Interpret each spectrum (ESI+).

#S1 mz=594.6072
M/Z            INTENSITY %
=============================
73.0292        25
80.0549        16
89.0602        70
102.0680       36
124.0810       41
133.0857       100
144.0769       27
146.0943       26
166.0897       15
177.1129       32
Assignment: Fragments with one fitting formula: 89.0602 C4H9O2+, 73.0292 C3H5O2+. Formula: undetermined. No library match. tR 5.0 min.

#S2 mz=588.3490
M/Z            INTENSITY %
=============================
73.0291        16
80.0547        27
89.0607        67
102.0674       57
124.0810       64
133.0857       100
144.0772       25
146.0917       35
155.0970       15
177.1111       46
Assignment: Fragments with one fitting formula: 73.0291 C3H5O2+. Formula: undetermined. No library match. tR 5.0 min.

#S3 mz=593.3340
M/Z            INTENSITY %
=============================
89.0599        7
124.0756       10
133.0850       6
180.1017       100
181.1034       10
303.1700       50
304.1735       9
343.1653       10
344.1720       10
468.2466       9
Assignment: [M+H]+ of C33H44N4O6; best candidate, uncertain: Urobilinogen, CCC1=C(C)C(Cc2[nH]c(Cc3[nH]c(CC4NC(=O)C(C)=C4CC)c(C)c3CCC(=O)O)c(CCC(=O)O)c2C)NC1=O. Class: Tetrapyrroles and derivatives. tR 5.1 min.
Candidates for C33H44N4O6 [M+H]+, with the chance of each: 0.64 Urobilinogen, CCC1=C(C)C(Cc2[nH]c(Cc3[nH]c(CC4NC(=O)C(C)=C4CC)c(C)c3CCC(=O)O)c(CCC(=O)O)c2C)NC1=O | 0.06 CCC1=C(C)C(Cc2[nH]c(Cc3[nH]c(CC4NC(=O)C(CC)=C4C)c(C)c3CCC(=O)O)c(CCC(=O)O)c2C)NC1=O | 0.30 something else

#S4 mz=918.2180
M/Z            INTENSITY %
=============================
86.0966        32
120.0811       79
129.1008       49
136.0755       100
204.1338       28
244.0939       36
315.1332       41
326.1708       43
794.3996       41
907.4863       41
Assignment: Fragments with one fitting formula: 136.0755 C8H10NO+, 120.0811 C8H10N+, 86.0966 C5H12N+. Formula: undetermined. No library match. tR 5.2 min.

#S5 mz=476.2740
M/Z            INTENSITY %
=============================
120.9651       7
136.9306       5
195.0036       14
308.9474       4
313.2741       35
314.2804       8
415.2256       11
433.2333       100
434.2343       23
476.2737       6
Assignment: Fragment formulas: 433.2333 C19H39NaO7P+, 313.2741 C19H37O3+. A weak lead: LPE 16:0, C21H44NO7P, [M+Na]+. tR 6.1 min.

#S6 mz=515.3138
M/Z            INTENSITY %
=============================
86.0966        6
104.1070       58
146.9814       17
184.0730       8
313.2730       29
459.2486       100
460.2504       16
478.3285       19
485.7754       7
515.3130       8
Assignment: Fragments with one fitting formula: 104.1070 C5H14NO+, 86.0966 C5H12N+. Formula: undetermined. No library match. tR 6.2 min.

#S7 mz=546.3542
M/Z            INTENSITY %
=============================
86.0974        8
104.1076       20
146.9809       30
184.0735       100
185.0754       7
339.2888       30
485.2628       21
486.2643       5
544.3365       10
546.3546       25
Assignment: Assigned ions: 339.2888 C21H39O3+, 184.0735 C5H15NO4P+, 104.1076 C5H14NO+. Probably LPC 20:3, C28H52NO7P, as [M+H]+. tR 6.2 min.

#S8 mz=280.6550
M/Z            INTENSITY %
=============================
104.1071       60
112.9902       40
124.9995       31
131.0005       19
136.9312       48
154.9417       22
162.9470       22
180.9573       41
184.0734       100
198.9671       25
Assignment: Reads as inorganic or metal-containing ion. This scan alone may not settle the call. tR 6.3 min.

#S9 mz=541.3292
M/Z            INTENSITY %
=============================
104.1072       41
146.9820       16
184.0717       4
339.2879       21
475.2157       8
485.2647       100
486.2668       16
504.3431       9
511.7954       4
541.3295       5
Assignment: Neutral losses: C4H8 to 485.2647. Fragments with one fitting formula: 104.1072 C5H14NO+. Formula: undetermined. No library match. tR 6.3 min.

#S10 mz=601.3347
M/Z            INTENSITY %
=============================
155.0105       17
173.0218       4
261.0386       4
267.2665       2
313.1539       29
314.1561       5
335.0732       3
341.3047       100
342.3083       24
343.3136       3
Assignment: Fragment formulas: 341.3047 C21H41O3+, 155.0105 C3H8O5P+. Probably LPI 18:0, C27H53O12P, as [M+H]+. tR 6.5 min.

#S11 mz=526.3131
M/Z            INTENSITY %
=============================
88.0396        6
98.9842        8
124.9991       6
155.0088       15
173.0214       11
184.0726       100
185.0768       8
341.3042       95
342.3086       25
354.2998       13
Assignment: Peaks explained: 341.3042 C21H41O3+, 184.0726 C5H15NO4P+. A weak lead: LPS 18:0, C24H48NO9P, [M+H]+. tR 6.5 min.

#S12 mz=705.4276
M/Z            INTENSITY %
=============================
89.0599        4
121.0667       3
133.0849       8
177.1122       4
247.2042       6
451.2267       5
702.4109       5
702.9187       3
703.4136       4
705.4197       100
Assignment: Fragments with one fitting formula: 89.0599 C4H9O2+. Formula: undetermined. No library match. tR 6.5 min.

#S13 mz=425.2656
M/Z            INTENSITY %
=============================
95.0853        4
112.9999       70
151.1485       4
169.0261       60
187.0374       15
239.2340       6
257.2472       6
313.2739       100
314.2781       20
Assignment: Fragment formulas: 313.2739 C19H37O3+, 257.2472 C16H33O2+, 187.0374 C4H12O6P+, 169.0261 C4H10O5P+, 112.9999 CH6O4P+, 95.0853 C7H11+. [M+H]+ of C20H41O7P; a weak lead is CCCCCCCCCCCCCCCC(=O)OCC(O)COP(=O)(O)OC or something close to it. Class: Glycerophospholipids. tR 6.7 min.
Candidates for C20H41O7P [M+H]+, with the chance of each: 0.62 CCCCCCCCCCCCCCCC(=O)OCC(O)COP(=O)(O)OC | 0.05 CCCCCCCCCCCCCCCC(=O)OC(CO)COP(=O)(O)OC (in silico) | 0.33 something else

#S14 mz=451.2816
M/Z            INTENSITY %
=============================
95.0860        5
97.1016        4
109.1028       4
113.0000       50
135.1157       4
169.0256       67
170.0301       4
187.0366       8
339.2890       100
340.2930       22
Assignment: Fragments: 339.2890 C21H39O3+, 187.0366 C4H12O6P+, 169.0256 C4H10O5P+, 135.1157 C10H15+, 113.0000 CH6O4P+, 95.0860 C7H11+. [M+H]+ of C22H43O7P; a weak lead is CCCCCCCCC=CCCCCCCCC(=O)OCC(O)COP(=O)(O)OC or something close to it. Class: Glycerophospholipids. tR 6.8 min.
Candidates for C22H43O7P [M+H]+, with the chance of each: 0.63 CCCCCCCCC=CCCCCCCCC(=O)OCC(O)COP(=O)(O)OC | 0.08 CCCCCCCCC=CCCCCCCCC(=O)OC(CO)COP(=O)(O)OC | 0.29 something else

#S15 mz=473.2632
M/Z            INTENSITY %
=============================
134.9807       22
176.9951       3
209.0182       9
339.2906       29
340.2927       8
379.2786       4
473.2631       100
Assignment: Fragments: 339.2906 C21H39O3+, 209.0182 C4H11NaO6P+, 134.9807 CH5NaO4P+. [M+Na]+ of C22H43O7P; a weak lead is CCCCCCCCC=CCCCCCCCC(=O)OCC(O)COP(=O)(O)OC or something close to it. Class: Glycerophospholipids. tR 6.8 min.
Candidates for C22H43O7P [M+Na]+, with the chance of each: 0.57 CCCCCCCCC=CCCCCCCCC(=O)OCC(O)COP(=O)(O)OC | 0.11 CCCCCCCCC=CCCCCCCCC(=O)OC(CO)COP(=O)(O)OC | 0.32 something else

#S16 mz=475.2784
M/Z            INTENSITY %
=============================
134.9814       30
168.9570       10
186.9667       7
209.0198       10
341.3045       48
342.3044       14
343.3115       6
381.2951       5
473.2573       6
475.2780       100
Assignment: Fragment formulas: 381.2951 C21H42NaO4+, 341.3045 C21H41O3+, 134.9814 CH5NaO4P+. [M+Na]+ of C22H45O7P; a weak lead is CCCCCCCCCCCCCCCCCC(=O)OCC(O)COP(=O)(O)OC or something close to it. Class: Glycerophospholipids. tR 7.2 min.
Candidates for C22H45O7P [M+Na]+, with the chance of each: 0.59 CCCCCCCCCCCCCCCCCC(=O)OCC(O)COP(=O)(O)OC | 0.04 CCCCCCCCCCCCCCCCCC(=O)OC(CO)COP(=O)(O)OC (in silico) | 0.37 something else

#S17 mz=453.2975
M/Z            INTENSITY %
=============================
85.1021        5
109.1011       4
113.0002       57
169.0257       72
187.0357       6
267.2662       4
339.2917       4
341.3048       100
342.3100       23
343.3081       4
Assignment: Assigned ions: 341.3048 C21H41O3+, 187.0357 C4H12O6P+, 169.0257 C4H10O5P+, 113.0002 CH6O4P+, 85.1021 C6H13+. [M+H]+ of C22H45O7P; a weak lead is CCCCCCCCCCCCCCCCCC(=O)OCC(O)COP(=O)(O)OC or something close to it. Class: Glycerophospholipids. tR 7.2 min.
Candidates for C22H45O7P [M+H]+, with the chance of each: 0.67 CCCCCCCCCCCCCCCCCC(=O)OCC(O)COP(=O)(O)OC | 0.03 CCCCCCCCCCCCCCCCCC(=O)OC(CO)COP(=O)(O)OC (in silico) | 0.30 something else

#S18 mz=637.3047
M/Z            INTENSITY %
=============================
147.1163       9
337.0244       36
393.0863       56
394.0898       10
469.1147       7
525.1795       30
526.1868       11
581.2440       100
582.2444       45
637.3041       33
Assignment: Neutral losses: C4H8 to 581.2440. Main product ions: 581.2440 C29H43O8P2+, 393.0863 C15H23O8P2+. Tentative composition C33H51O8P2+. tR 7.9 min.
Candidates for C33H50O8P2 [M+H]+, with the chance of each: 0.47 CC(C)(C)c1ccc(OP2(=O)OCC3(CO2)COP(=O)(Oc2ccc(C(C)(C)C)cc2C(C)(C)C)OC3)c(C(C)(C)C)c1 | 0.53 something else

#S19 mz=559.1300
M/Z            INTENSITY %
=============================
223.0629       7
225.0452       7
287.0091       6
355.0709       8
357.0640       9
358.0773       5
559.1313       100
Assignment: Reads as siloxane background ion. tR 8.3 min.

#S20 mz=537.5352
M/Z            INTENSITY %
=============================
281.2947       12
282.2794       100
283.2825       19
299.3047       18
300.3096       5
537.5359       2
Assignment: Fragments: 299.3047 C18H39N2O+, 282.2794 C18H36NO+, 281.2947 C18H37N2+. [M+H]+ of C34H68N2O2; a weak lead is N-[2-(hexadecanoylamino)ethyl]hexadecanamide, CCCCCCCCCCCCCCCC(=O)NCCNC(=O)CCCCCCCCCCCCCCC or something close to it. Class: Fatty Acyls. tR 9.7 min.
Candidates for C34H68N2O2 [M+H]+, with the chance of each: 0.68 N-[2-(hexadecanoylamino)ethyl]hexadecanamide, CCCCCCCCCCCCCCCC(=O)NCCNC(=O)CCCCCCCCCCCCCCC | 0.32 something else

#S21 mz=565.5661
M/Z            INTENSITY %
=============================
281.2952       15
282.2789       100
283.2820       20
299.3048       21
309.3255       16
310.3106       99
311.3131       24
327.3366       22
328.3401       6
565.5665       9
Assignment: Peaks explained: 327.3366 C20H43N2O+, 310.3106 C20H40NO+, 299.3048 C18H39N2O+, 282.2789 C18H36NO+. [M+H]+ of C36H72N2O2; probably N-[2-(hexadecanoylamino)ethyl]octadecanamide, CCCCCCCCCCCCCCCCCC(=O)NCCNC(=O)CCCCCCCCCCCCCCC or a near isomer. Class: Fatty Acyls. tR 10.1 min.
Candidates for C36H72N2O2 [M+H]+, with the chance of each: 0.73 N-[2-(hexadecanoylamino)ethyl]octadecanamide, CCCCCCCCCCCCCCCCCC(=O)NCCNC(=O)CCCCCCCCCCCCCCC | 0.27 something else

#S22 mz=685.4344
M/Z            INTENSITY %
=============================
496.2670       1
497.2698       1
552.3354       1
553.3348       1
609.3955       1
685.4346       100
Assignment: Tentative composition C42H63NaO4P+. This ion alone may not settle the call. tR 10.4 min.

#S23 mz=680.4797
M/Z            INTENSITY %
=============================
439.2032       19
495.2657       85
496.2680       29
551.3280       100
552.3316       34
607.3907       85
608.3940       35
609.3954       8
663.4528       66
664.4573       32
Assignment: Neutral losses: NH3 to 663.4528. Likely Tris(2,4-di-tert-butylphenyl)phosphate, CC(C)(C)c1ccc(OP(=O)(Oc2ccc(C(C)(C)C)cc2C(C)(C)C)Oc2ccc(C(C)(C)C)cc2C(C)(C)C)c(C(C)(C)C)c1 (C42H63O4P, [M+NH4]+). Class: Organic phosphoric acids and derivatives. tR 10.4 min.
Candidates for C42H63O4P [M+NH4]+, with the chance of each: 0.80 Tris(2,4-di-tert-butylphenyl)phosphate, CC(C)(C)c1ccc(OP(=O)(Oc2ccc(C(C)(C)C)cc2C(C)(C)C)Oc2ccc(C(C)(C)C)cc2C(C)(C)C)c(C(C)(C)C)c1 | 0.20 something else

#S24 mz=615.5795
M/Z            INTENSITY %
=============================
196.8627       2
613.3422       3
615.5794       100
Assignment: Ion formula C38H76N2NaO2+; adduct and structure open. This ion alone may not settle the call. tR 10.6 min.

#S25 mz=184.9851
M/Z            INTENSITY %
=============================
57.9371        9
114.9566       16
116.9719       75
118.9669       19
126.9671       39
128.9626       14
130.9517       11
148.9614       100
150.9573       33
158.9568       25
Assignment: Reads as inorganic or metal-containing ion. tR 12.2 min.

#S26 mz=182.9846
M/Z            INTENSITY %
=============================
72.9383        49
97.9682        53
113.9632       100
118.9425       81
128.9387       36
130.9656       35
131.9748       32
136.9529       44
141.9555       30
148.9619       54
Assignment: Reads as inorganic or metal-containing ion. tR 12.3 min.

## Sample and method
Organism or sample type: Homo sapiens
Acquired on: impact
Sample metadata: clinical group: inflammatory bowel disease; material: intestinal biopsy
MassIVE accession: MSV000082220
